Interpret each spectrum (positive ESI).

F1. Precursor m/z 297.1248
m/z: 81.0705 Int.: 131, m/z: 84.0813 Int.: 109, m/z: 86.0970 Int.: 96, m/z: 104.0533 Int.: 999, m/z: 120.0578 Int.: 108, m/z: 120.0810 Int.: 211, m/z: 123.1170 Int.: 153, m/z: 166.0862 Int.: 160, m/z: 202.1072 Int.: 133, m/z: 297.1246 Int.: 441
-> Low-mass fragments fit 123.1170 C9H15+, 120.0810 C8H10N+, 86.0970 C5H12N+, 84.0813 C5H10N+. Observed at 476 s.

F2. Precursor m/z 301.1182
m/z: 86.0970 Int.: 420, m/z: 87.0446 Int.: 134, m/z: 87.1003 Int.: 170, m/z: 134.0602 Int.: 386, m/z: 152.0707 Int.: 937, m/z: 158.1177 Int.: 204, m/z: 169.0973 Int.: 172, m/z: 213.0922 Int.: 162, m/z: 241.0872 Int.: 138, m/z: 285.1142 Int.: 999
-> Tentative composition C16H17N2O4+. Observed at 477 s.
Peak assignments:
  m/z 241.0872 C15H13O3+ (loss of CH4N2O)
  m/z 213.0922 C14H13O2+ (loss of C2H4N2O2)
  m/z 169.0973 C8H13N2O2+ (loss of C8H4O2)
  m/z 152.0707 C8H10NO2+ (loss of C8H7NO2)
  m/z 134.0602 C8H8NO+ (loss of C8H9NO3)
  m/z 87.0446 C4H7O2+

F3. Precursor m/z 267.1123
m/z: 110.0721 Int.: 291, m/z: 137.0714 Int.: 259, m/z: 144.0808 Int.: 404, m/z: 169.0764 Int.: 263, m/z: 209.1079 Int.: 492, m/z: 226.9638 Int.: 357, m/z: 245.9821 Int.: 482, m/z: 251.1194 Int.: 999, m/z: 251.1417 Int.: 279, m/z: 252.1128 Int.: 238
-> Tentative composition C16H15N2O2+. A better scan would help confirm this. Observed at 480 s.

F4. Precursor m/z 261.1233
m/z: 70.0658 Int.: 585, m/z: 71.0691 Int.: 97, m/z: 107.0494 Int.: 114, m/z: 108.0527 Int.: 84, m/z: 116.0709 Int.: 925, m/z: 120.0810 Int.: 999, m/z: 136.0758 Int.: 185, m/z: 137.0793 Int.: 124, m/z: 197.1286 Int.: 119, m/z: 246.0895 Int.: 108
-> [M+H]+ of C14H16N2O3; probably cyclo(tyrosyl-prolyl), O=C1NC(Cc2ccc(O)cc2)C(=O)N2CCCC12 or a near isomer. Observed at 481 s.
Peak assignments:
  m/z 136.0758 C8H10NO+ (loss of C6H7NO2)
  m/z 120.0810 C8H10N+ (loss of C6H7NO3)
  m/z 116.0709 C5H10NO2+ (loss of C9H7NO)
  m/z 107.0494 C7H7O+ (loss of C7H10N2O2)
  m/z 70.0658 C4H8N+ (loss of C10H9NO3)
Possible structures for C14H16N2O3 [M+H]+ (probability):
  cyclo(tyrosyl-prolyl), O=C1NC(Cc2ccc(O)cc2)C(=O)N2CCCC12 70%
  cyclo(-L-Phe-D-6-Hyp), O=C1C(Cc2ccccc2)N=C(O)C2(O)CCCN12 8%
  3S-hydroxylcyclo(S-Pro-S-Phe), O=C1NC(Cc2ccccc2)C(=O)N2C(O)CCC12 7%
  cyclo(Phe-4-Hyp), O=C1C(Cc2ccccc2)N=C(O)C2CC(O)CN12 4%
  other 11%

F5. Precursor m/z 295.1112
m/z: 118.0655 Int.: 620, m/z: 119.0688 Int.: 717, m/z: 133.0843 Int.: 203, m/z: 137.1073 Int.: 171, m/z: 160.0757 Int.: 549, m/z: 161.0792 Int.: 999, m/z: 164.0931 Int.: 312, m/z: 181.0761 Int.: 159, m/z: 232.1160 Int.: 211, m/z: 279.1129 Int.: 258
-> Low-mass fragments fit 164.0931 C7H10N5+, 137.1073 C8H13N2+, 118.0655 C8H8N+. Observed at 484 s.

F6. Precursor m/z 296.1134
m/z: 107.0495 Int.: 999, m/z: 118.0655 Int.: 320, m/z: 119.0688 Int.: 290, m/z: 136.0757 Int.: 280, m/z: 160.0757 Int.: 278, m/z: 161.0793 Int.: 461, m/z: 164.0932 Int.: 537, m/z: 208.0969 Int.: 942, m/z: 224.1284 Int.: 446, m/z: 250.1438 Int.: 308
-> Low-mass fragments fit 164.0932 C7H10N5+, 136.0757 C8H10NO+, 118.0655 C8H8N+, 107.0495 C7H7O+. Observed at 486 s.

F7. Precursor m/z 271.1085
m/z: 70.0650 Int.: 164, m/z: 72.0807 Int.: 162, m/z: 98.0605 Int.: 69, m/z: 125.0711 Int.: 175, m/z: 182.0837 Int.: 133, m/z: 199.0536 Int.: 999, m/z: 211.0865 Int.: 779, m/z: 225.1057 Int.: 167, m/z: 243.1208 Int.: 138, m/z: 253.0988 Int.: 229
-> Losses from the precursor: H2O to 253.0988. Low-mass fragments fit 125.0711 C6H9N2O+, 98.0605 C5H8NO+, 72.0807 C4H10N+, 70.0650 C4H8N+. Observed at 490 s.

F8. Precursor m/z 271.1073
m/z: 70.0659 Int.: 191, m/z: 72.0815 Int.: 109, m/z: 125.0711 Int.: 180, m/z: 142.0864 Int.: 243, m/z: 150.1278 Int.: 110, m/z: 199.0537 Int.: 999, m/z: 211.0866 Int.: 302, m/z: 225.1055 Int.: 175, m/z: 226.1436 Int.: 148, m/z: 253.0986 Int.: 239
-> Losses from the precursor: C2H4O2 to 211.0866. Low-mass fragments fit 142.0864 C7H12NO2+, 125.0711 C6H9N2O+. Observed at 491 s.

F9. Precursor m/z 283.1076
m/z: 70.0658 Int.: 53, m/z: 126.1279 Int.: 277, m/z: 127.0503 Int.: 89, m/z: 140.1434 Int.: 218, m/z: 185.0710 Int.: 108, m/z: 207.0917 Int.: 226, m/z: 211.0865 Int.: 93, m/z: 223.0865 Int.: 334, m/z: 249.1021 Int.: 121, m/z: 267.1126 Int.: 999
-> Composition C16H15N2O3+; not identified further. A better scan would help confirm this. Observed at 493 s.

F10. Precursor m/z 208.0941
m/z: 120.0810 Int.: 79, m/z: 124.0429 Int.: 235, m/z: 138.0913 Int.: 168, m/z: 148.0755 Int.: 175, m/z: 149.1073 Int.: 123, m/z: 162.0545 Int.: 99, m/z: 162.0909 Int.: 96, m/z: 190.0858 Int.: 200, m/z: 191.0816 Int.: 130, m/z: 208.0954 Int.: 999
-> Low-mass fragments fit 138.0913 C8H12NO+. Observed at 495 s.

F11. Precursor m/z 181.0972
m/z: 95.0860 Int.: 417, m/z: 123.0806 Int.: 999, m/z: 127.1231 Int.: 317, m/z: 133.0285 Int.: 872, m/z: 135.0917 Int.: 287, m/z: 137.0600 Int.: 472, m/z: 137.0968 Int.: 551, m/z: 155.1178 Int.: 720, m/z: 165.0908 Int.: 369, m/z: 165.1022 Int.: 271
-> Tentative composition C9H13N2O2+. Observed at 500 s.

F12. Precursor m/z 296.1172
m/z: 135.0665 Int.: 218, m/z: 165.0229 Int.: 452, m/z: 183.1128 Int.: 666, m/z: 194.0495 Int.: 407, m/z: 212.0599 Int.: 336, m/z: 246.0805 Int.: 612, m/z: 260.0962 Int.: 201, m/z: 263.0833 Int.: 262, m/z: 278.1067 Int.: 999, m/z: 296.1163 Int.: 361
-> Tentative composition C12H18N5O2S+. Observed at 505 s.
Peak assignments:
  m/z 296.1163 C12H18N5O2S+ (precursor)
  m/z 278.1067 C12H16N5OS+ (loss of H2O)
  m/z 263.0833 C11H13N5OS+•
  m/z 260.0962 C12H14N5S+ (loss of 2 H2O)
  m/z 246.0805 C11H12N5S+ (loss of CH6O2)
  m/z 212.0599 C7H10N5OS+ (loss of C5H8O)
  m/z 194.0495 C7H8N5S+ (loss of C5H10O2)
  m/z 183.1128 C9H15N2O2+ (loss of C3H3N3S)
  m/z 165.0229 C6H5N4S+ (loss of C6H13NO2)
  m/z 135.0665 C6H7N4+ (loss of C6H11NO2S)

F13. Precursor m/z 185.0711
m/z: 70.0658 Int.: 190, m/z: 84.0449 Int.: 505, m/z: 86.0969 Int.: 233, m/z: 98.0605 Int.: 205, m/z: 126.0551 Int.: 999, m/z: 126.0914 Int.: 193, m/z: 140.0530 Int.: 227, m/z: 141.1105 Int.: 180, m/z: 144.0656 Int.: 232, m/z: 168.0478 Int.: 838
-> Low-mass fragments fit 84.0449 C4H6NO+. Observed at 506 s.

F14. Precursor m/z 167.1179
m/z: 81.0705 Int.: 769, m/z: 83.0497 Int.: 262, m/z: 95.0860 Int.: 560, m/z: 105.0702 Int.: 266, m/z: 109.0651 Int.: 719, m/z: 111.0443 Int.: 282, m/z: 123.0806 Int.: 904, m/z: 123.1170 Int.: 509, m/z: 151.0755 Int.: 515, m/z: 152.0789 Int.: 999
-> Composition C9H15N2O+; not identified further. A better scan would help confirm this. Observed at 507 s.
Peak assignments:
  m/z 123.0806 C8H11O+ (loss of CH4N2)
  m/z 109.0651 C7H9O+ (loss of C2H6N2)
  m/z 105.0702 C8H9+ (loss of CH6N2O)
  m/z 95.0860 C7H11+ (loss of C2H4N2O)
  m/z 83.0497 C5H7O+ (loss of C4H8N2)
  m/z 81.0705 C6H9+ (loss of C3H6N2O)

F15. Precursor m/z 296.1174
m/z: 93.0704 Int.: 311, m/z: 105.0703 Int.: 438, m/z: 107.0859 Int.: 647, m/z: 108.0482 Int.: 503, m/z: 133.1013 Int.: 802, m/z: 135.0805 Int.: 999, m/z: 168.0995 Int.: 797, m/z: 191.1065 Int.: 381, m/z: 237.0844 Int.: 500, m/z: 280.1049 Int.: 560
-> Tentative composition C12H18N5O2S+. A better scan would help confirm this. Observed at 509 s.
Peak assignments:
  m/z 191.1065 C10H13N3O+•
  m/z 135.0805 C9H11O+ (loss of C3H7N5OS)
  m/z 108.0482 C3H10NOS+ (loss of C9H8N4O)
  m/z 107.0859 C8H11+ (loss of C4H7N5O2S)
  m/z 105.0703 C8H9+ (loss of C4H9N5O2S)
  m/z 93.0704 C7H9+

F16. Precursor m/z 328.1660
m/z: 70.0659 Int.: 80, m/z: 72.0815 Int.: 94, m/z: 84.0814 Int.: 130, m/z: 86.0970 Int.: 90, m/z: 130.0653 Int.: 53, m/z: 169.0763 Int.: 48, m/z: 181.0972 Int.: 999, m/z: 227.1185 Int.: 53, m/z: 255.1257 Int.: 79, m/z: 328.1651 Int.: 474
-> Formula candidates: C18H22N3O3+ (score 0.77, explains 58%). If right, neutral C18H21N3O3, [M+H]+. Assuming C18H22N3O3+: main product ions: 227.1185 C14H15N2O+, 181.0972 C9H13N2O2+, 169.0763 C11H9N2+, 130.0653 C9H8N+, 86.0970 C5H12N+, 84.0814 C5H10N+, 72.0815 C4H10N+, 70.0659 C4H8N+. Observed at 510 s.

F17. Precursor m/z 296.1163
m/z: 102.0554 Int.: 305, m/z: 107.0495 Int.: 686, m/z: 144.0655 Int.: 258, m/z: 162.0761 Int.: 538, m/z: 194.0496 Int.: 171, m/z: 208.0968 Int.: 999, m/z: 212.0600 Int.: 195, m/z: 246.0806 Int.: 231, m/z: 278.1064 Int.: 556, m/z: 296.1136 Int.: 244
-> Formula candidates: C11H22NO6S+ (score 0.39, explains 58%). Losses from the precursor: H2O to 278.1064. Low-mass fragments fit 162.0761 C6H12NO4+, 144.0655 C6H10NO3+, 107.0495 C7H7O+, 102.0554 C4H8NO2+. Observed at 510 s.

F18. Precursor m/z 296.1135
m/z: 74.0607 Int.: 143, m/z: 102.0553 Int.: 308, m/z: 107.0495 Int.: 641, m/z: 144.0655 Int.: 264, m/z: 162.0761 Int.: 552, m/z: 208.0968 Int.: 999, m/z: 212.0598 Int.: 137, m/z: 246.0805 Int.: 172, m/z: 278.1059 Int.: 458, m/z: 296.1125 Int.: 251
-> Tentative composition C14H18NO6+. A better scan would help confirm this. Observed at 511 s.
Peak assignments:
  m/z 296.1125 C14H18NO6+ (precursor)
  m/z 208.0968 C11H14NO3+ (loss of C3H4O3)
  m/z 162.0761 C6H12NO4+ (loss of C8H6O2)
  m/z 144.0655 C6H10NO3+ (loss of C8H8O3)
  m/z 107.0495 C7H7O+ (loss of C7H11NO5)
  m/z 102.0553 C4H8NO2+ (loss of C10H10O4)
  m/z 74.0607 C3H8NO+

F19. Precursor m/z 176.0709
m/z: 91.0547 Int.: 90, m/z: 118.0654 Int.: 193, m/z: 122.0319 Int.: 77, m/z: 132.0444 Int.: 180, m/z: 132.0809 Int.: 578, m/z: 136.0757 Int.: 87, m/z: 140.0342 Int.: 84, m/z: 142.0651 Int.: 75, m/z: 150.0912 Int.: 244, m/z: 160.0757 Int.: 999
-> Composition C10H10NO2+; not identified further. Observed at 518 s.

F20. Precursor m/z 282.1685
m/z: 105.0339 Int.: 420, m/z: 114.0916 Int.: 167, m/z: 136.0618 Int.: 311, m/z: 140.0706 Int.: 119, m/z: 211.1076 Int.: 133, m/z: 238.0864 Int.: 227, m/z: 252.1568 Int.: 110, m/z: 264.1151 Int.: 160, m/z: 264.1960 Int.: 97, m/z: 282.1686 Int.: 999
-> Low-mass fragments fit 140.0706 C7H10NO2+, 136.0618 C5H6N5+, 114.0916 C6H12NO+. Observed at 519 s.

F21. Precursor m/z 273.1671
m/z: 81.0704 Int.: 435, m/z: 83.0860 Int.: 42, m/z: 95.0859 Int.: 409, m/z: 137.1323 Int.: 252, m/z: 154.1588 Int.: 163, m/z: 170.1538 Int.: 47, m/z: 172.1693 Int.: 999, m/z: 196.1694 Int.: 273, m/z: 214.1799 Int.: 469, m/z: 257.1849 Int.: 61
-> Low-mass fragments fit 154.1588 C10H20N+, 137.1323 C10H17+, 95.0859 C7H11+, 81.0704 C6H9+. Observed at 523 s.

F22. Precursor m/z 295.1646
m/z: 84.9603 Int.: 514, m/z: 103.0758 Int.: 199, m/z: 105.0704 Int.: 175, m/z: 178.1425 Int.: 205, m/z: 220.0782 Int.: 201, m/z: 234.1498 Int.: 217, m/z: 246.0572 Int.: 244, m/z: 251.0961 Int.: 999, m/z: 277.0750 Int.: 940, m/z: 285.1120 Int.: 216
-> Low-mass fragments fit 105.0704 C8H9+, 103.0758 C5H11O2+. Observed at 526 s.

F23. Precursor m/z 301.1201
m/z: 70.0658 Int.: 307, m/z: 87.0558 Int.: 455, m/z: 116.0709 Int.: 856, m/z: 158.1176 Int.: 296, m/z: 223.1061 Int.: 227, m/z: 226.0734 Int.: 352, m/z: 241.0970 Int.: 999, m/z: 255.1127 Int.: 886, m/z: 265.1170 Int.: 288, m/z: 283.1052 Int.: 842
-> Low-mass fragments fit 158.1176 C8H16NO2+, 116.0709 C5H10NO2+, 87.0558 C3H7N2O+. Observed at 530 s.

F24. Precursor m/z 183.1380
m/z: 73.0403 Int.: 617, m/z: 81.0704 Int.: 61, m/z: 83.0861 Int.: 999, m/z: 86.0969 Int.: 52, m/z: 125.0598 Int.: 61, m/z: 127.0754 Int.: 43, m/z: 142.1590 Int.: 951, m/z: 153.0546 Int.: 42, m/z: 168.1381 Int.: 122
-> C11H19O2+; most likely C11H18O2 as [M+H]+. No structure assigned. Much of the strong signal is not assigned to this ion. Observed at 531 s.

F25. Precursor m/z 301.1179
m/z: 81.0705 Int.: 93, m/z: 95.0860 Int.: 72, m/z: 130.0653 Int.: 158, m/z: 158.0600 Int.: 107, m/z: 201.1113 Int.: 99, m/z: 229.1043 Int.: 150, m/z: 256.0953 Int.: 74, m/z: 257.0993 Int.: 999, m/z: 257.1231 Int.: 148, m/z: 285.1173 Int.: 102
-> Composition C16H17N2O4+; not identified further. A better scan would help confirm this. Much of the strong signal is not assigned to this ion. Observed at 536 s.

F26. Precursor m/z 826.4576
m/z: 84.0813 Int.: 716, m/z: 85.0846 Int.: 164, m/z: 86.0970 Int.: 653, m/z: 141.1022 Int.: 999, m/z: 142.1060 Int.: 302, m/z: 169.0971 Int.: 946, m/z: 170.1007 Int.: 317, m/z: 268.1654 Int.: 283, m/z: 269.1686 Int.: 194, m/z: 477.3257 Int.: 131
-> Low-mass fragments fit 169.0971 C8H13N2O2+, 141.1022 C7H13N2O+, 86.0970 C5H12N+, 84.0813 C5H10N+. Observed at 539 s.

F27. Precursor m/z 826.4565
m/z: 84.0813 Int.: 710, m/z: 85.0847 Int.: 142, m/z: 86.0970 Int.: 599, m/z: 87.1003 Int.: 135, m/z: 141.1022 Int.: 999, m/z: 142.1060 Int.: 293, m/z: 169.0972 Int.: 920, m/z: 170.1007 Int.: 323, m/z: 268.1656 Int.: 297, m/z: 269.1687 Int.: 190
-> Low-mass fragments fit 169.0972 C8H13N2O2+, 141.1022 C7H13N2O+, 86.0970 C5H12N+, 84.0813 C5H10N+. Observed at 540 s.

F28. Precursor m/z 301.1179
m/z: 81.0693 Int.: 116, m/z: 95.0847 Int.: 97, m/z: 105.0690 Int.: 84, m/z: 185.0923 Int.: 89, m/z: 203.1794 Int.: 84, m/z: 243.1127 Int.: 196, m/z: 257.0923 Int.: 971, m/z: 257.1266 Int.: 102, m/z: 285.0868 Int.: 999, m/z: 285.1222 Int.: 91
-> C16H17N2O4+; most likely C16H16N2O4 as [M+H]+. No structure assigned. A better scan would help confirm this. Observed at 546 s.
Peak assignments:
  m/z 285.0868 C15H13N2O4+ (loss of CH4)
  m/z 257.0923 C14H13N2O3+ (loss of C2H4O)
  m/z 243.1127 C14H15N2O2+ (loss of C2H2O2)
  m/z 185.0923 C8H13N2O3+ (loss of C8H4O)
  m/z 95.0847 C7H11+
  m/z 81.0693 C6H9+
Possible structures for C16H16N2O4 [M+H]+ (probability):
  C=CC1=C(C)C(=CC2=NC(=O)C(CCC(=O)O)=C2C)NC1=O 13%
  other 87%

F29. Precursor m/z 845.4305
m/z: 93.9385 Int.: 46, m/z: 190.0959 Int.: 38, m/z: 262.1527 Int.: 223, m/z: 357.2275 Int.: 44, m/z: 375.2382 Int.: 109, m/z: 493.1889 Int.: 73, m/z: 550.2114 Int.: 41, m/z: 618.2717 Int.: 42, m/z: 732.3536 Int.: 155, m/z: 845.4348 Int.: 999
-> Unassigned. Observed at 550 s.

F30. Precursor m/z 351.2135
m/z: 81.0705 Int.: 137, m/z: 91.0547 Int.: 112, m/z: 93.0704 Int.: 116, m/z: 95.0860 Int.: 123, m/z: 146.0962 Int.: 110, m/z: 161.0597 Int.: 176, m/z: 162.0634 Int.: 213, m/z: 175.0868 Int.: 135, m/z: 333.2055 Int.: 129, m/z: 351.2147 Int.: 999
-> Low-mass fragments fit 146.0962 C10H12N+, 95.0860 C7H11+, 93.0704 C7H9+, 91.0547 C7H7+, 81.0705 C6H9+. Observed at 552 s.

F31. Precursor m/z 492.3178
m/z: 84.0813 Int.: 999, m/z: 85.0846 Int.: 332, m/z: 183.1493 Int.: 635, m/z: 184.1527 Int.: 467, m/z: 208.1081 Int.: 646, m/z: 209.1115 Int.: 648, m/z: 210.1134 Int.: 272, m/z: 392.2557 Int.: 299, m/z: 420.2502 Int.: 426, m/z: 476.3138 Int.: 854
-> Low-mass fragments fit 84.0813 C5H10N+. Observed at 558 s.

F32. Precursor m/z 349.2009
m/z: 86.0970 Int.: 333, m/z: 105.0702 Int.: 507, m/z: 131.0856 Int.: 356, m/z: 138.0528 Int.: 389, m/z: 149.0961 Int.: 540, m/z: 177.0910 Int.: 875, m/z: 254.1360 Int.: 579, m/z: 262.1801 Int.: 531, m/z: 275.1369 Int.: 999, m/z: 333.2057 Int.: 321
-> Low-mass fragments fit 149.0961 C10H13O+, 131.0856 C10H11+, 105.0702 C8H9+, 86.0970 C5H12N+. Observed at 558 s.

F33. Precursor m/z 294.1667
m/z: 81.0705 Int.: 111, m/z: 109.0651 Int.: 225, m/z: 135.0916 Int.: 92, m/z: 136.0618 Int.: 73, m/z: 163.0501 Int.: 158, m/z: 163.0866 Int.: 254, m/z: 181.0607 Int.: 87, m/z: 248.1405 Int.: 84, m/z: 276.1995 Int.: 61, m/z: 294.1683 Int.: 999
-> Low-mass fragments fit 136.0618 C5H6N5+, 109.0651 C7H9O+, 81.0705 C6H9+. Observed at 561 s.

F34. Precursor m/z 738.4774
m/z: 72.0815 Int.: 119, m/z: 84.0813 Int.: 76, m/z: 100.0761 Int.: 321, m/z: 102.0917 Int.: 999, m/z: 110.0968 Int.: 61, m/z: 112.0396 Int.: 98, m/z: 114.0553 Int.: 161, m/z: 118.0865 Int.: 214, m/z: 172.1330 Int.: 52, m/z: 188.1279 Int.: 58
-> Formula candidates: C40H68NO11+ (score 0.41, explains 89%). Low-mass fragments fit 172.1330 C9H18NO2+, 118.0865 C5H12NO2+, 114.0553 C5H8NO2+, 112.0396 C5H6NO2+, 110.0968 C7H12N+, 102.0917 C5H12NO+, 100.0761 C5H10NO+, 84.0813 C5H10N+. Observed at 572 s.

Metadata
Organism: Streptomyces scabiei
Mass spectrometer: Q Exactive
Run details: genotype: wild type; strain: 87.22; medium: modified MYM agar; extract: ethyl acetate
Data set: Streptomyces scabiei 87.22 MYMm/YMSm/OBA positive and negative ionization mode
Accession: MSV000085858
